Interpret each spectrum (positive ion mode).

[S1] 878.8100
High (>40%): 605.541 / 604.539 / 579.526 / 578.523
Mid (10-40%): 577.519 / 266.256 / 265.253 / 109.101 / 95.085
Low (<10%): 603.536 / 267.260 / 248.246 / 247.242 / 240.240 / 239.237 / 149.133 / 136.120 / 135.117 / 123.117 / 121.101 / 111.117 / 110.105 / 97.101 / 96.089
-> Tentative composition C55H106NO6+. The selected precursor is its M+2 isotope peak. Elutes at 28.0 min.

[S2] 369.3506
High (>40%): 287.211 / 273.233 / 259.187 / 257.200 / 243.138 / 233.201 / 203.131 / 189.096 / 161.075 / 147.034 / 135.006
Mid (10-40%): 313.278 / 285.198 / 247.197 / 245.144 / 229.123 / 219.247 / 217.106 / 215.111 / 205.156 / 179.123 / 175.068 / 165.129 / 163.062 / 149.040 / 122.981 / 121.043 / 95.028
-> Composition C27H45+; not identified further. A better scan would help confirm this. Much of the strong signal is not assigned to this ion. Elutes at 28.0 min.

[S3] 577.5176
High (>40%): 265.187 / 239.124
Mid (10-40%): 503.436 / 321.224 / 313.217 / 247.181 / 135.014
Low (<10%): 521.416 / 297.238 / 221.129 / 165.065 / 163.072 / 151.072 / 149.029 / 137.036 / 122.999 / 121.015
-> Composition C37H69O4+; not identified further. A better scan would help confirm this. Much of the strong signal is not assigned to this ion. Elutes at 28.0 min.

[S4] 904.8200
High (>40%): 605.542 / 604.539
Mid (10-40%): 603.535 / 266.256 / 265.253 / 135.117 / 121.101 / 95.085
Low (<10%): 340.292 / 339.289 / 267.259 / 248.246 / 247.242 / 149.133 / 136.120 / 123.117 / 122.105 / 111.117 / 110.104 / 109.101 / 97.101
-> Tentative composition C57H108NO6+. The selected precursor is its M+2 isotope peak. Elutes at 28.0 min.

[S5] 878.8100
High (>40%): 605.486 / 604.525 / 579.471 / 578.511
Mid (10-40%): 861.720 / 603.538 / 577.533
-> Tentative composition C55H106NO6+. The selected precursor is its M+2 isotope peak. Elutes at 28.0 min.

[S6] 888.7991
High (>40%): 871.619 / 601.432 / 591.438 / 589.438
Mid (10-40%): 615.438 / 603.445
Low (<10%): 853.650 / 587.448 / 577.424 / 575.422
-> Composition C56H106NO6+; not identified further. A better scan would help confirm this. Much of the strong signal is not assigned to this ion. Elutes at 27.9 min.

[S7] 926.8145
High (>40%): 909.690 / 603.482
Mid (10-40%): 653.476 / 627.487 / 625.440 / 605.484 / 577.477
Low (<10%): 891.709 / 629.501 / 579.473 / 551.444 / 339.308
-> Tentative composition C59H108NO6+. Much of the strong signal is not assigned to this ion. Elutes at 27.9 min.

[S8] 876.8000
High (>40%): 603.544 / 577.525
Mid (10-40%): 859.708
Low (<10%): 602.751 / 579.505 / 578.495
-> Composition C55H106NO6+; not identified further. A better scan would help confirm this. Elutes at 27.9 min.

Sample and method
Organism or sample type: Homo sapiens
Mass spectrometer: LTQ Velos ETD
Sample: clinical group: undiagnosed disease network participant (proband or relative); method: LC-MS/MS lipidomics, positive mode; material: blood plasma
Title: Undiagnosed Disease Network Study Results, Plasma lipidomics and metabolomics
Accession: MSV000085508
